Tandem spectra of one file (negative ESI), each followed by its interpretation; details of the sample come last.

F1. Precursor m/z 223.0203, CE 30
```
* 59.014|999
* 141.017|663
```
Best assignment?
Likely salt cluster ion: C6H9O6Na2-. Estimated probability 0.97. Observed at 22.3 min.

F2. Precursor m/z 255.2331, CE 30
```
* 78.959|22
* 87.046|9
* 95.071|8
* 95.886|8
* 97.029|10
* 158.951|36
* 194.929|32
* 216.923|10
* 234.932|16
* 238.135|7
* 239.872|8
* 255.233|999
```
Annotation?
Best ion formula, uncertain: C16H31O2-. Observed at 23.1 min.

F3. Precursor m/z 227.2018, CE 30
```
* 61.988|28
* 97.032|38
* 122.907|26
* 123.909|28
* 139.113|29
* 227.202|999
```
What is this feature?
Composition C14H27O2-; not identified further. Observed at 21.7 min.

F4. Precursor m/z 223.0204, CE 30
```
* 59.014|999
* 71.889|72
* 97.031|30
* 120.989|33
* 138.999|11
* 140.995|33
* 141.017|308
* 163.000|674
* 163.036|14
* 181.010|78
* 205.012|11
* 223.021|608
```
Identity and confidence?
Likely salt cluster ion: C6H9O6Na2-. Estimated probability 0.96. Observed at 23.9 min.

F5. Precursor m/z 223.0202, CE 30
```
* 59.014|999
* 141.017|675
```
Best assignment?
Likely salt cluster ion: C6H9O6Na2-. Estimated probability 0.97. Observed at 22.2 min.

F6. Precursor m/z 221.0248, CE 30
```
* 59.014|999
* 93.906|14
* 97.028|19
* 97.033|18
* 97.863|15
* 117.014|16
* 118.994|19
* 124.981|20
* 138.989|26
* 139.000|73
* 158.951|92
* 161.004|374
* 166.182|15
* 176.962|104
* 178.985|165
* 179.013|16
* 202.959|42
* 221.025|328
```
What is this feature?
Losses from the precursor: C2H4O2 to 161.004. Fragments with one fitting formula: 59.014 C2H3O2-. Observed at 23.6 min.

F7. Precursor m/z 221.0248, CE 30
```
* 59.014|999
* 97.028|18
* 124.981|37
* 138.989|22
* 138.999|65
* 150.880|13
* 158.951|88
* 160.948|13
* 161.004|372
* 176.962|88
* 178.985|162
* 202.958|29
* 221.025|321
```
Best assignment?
Losses from the precursor: C2H4O2 to 161.004. Fragments with one fitting formula: 59.014 C2H3O2-. Observed at 24.0 min.

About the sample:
Species: Mus musculus
Instrument: Thermo Q Exactive Plus Orbitrap
Study design: Mouse N2A cells lacking Piezo1 were transfected with an empty tdTomato vector (mock), TMEM120A or TMEM120B. Lipid profiles were compared to test whether TMEM120A changes cellular lipid content, which could explain its inhibition of PIEZO2 channels.
Time: 48 hours after transfection
Method: negative ionization, reversed phase lipidomics
Strain: N2A Piezo1 knockout cell line
Material: Neuro2A cells
Sample: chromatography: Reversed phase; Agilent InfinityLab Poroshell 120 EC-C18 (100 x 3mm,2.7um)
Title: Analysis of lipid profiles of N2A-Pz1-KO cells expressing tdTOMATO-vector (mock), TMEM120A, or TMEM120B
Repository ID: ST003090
